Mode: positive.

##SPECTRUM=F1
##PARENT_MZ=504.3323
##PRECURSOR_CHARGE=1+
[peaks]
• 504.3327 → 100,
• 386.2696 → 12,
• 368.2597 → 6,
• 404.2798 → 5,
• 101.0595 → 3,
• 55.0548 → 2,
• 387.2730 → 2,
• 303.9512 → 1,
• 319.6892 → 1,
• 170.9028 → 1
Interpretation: Likely formula C29H45NO6 ([M+H]+, ion C29H46NO6+). (p = 0.73). It comes off at 4.5 min.
Assigned peaks: 504.3327 = C29H46NO6+ precursor; 404.2798 = C24H38NO4+; 386.2696 = C24H36NO3+; 368.2597 = C24H34NO2+; 101.0595 = C5H9O2+; 55.0548 = C4H7+

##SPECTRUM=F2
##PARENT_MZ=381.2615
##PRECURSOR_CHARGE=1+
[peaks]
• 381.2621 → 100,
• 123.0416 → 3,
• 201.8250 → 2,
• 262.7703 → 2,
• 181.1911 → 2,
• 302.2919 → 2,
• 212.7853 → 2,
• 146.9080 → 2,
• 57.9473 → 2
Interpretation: Ion formula probably C20H38NaO5+. A better scan would help confirm this. It comes off at 4.4 min.

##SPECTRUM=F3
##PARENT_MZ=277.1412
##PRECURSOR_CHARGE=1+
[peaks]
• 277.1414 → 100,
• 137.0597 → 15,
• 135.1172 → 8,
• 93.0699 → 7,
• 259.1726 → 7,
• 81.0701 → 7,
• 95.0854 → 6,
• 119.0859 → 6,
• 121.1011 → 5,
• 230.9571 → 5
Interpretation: Likely formula C14H22O4 ([M+Na]+, ion C14H22NaO4+). This ion alone may not settle the call. (p = 0.85). It comes off at 4.7 min.
Assigned peaks: 277.1414 = C14H22NaO4+ precursor; 137.0597 = C8H9O2+; 135.1172 = C10H15+; 121.1011 = C9H13+; 119.0859 = C9H11+; 95.0854 = C7H11+; 93.0699 = C7H9+; 81.0701 = C6H9+

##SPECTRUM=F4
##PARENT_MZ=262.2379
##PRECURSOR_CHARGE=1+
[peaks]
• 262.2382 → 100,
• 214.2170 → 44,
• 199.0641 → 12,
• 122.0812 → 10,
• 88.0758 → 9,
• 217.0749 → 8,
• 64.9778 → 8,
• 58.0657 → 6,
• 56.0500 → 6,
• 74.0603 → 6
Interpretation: [M+H]+ of C14H31NO3; a weak lead is N,N-bis(2-hydroxyethyl)decan-1-amine oxide, CCCCCCCCCC[N+]([O-])(CCO)CCO or something close to it. (p = 0.61). It comes off at 4.4 min.
Possible structures for C14H31NO3 [M+H]+ (probability): N,N-bis(2-hydroxyethyl)decan-1-amine oxide, CCCCCCCCCC[N+]([O-])(CCO)CCO: 0.61; other: 0.39
Assigned peaks: 262.2382 = C14H32NO3+ precursor; 214.2170 = C13H28NO+ loss of CH4O2; 122.0812 = C4H12NO3+; 88.0758 = C4H10NO+; 74.0603 = C3H8NO+; 58.0657 = C3H8N+; 56.0500 = C3H6N+

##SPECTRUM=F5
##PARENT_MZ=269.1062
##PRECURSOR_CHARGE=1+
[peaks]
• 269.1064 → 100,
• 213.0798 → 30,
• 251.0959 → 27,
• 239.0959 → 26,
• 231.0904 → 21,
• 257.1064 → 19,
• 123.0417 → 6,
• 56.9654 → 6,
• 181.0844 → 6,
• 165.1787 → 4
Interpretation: Likely metal adduct ion. (p = 0.94). It comes off at 4.5 min.

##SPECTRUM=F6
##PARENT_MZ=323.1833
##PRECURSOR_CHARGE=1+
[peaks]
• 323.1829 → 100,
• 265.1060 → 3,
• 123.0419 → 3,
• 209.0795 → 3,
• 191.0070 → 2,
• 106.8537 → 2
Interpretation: Ion formula probably C16H28NaO5+. It comes off at 4.6 min.

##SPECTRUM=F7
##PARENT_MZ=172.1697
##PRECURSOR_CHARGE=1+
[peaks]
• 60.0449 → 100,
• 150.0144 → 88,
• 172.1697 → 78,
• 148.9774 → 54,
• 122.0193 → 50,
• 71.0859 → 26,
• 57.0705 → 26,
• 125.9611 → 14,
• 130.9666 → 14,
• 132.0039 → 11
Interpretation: Composition C10H22NO+; not identified further. A better scan would help confirm this. Much of the strong signal is not assigned to this ion. It comes off at 4.6 min.

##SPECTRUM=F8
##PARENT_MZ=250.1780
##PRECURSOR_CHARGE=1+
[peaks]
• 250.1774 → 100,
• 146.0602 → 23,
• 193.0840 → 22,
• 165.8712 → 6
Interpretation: Composition C13H25NNaO2+; not identified further. This ion alone may not settle the call. It comes off at 4.6 min.

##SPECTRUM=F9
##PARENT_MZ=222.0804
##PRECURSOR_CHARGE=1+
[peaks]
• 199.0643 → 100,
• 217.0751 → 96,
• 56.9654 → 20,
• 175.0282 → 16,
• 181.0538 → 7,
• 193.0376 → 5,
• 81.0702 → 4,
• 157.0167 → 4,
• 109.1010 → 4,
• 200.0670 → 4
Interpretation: Probably not a sample metabolite as such: calcium adduct ion, CaC10H16NO2+. (p = 0.53). It comes off at 4.5 min.

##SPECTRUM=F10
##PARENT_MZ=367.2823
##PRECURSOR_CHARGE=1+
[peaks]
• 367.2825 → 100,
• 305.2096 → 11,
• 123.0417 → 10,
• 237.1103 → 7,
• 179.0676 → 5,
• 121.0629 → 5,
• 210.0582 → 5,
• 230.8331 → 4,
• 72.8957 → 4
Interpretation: Ion formula probably C20H40NaO4+. A better scan would help confirm this. (p = 0.83). It comes off at 4.6 min.
Assigned peaks: 367.2825 = C20H40NaO4+ precursor; 123.0417 = C5H8NaO2+; 121.0629 = C6H10NaO+

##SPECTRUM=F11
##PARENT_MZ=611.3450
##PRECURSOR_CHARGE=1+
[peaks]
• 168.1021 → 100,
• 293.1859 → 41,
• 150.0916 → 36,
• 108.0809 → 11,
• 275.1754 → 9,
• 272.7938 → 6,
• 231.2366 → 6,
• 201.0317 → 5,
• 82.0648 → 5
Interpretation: Ion formula probably C33H47N4O7+. Class: Tetrapyrroles and derivatives. A better scan would help confirm this. (p = 0.82). It comes off at 4.5 min.
Assigned peaks: 293.1859 = C16H25N2O3+; 275.1754 = C16H23N2O2+; 168.1021 = C9H14NO2+; 150.0916 = C9H12NO+; 108.0809 = C7H10N+; 82.0648 = C5H8N+

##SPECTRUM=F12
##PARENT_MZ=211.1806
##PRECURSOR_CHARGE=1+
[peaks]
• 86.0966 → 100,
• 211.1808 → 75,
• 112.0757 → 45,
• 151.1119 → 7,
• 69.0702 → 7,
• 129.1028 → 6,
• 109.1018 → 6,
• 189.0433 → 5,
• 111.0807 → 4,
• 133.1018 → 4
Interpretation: [M+H]+ of C12H22N2O, probably N-cyclohexylpiperidine-1-carboxamide, O=C(NC1CCCCC1)N1CCCCC1. (p = 0.70). It comes off at 4.4 min.
Possible structures for C12H22N2O [M+H]+ (probability): N-cyclohexylpiperidine-1-carboxamide, O=C(NC1CCCCC1)N1CCCCC1: 0.70; other: 0.30
Assigned peaks: 211.1808 = C12H23N2O+ precursor; 151.1119 = C10H15O+ loss of C2H8N2; 129.1028 = C6H13N2O+ from *NC(=O)N1CCCCC1; 112.0757 = C6H10NO+ from *C(=O)N1CCCCC1; 109.1018 = C8H13+; 86.0966 = C5H12N+ from *N1CCCCC1; 69.0702 = C5H9+

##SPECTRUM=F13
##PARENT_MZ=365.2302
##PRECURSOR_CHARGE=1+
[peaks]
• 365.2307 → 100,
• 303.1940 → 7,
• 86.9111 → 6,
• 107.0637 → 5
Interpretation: Ion formula probably C19H34NaO5+. A better scan would help confirm this. It comes off at 4.6 min.

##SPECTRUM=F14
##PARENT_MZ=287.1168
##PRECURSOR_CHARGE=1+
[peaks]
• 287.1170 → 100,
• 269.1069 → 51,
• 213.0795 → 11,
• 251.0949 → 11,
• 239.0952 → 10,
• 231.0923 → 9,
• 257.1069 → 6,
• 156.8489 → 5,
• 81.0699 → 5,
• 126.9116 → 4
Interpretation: Likely metal adduct ion. (p = 0.66). It comes off at 4.5 min.

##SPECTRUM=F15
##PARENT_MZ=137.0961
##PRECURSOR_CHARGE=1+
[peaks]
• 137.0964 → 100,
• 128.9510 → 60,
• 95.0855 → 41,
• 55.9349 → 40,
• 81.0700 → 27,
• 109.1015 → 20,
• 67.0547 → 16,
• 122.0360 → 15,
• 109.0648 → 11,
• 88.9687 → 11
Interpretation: Composition C9H13O+; not identified further. It comes off at 4.7 min.

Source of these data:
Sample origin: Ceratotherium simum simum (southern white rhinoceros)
Acquired on: Q Exactive
This injection: latitude and longitude as deposited: 32.88 N, 117.23 W; method: C18 reverse phase, positive ESI, Q Exactive; health: healthy; setting: zoo; material: feces; extract: methanol-water (1:1); sex: female
Study: SD Zoo - Rhino fecal samples 2019
Repository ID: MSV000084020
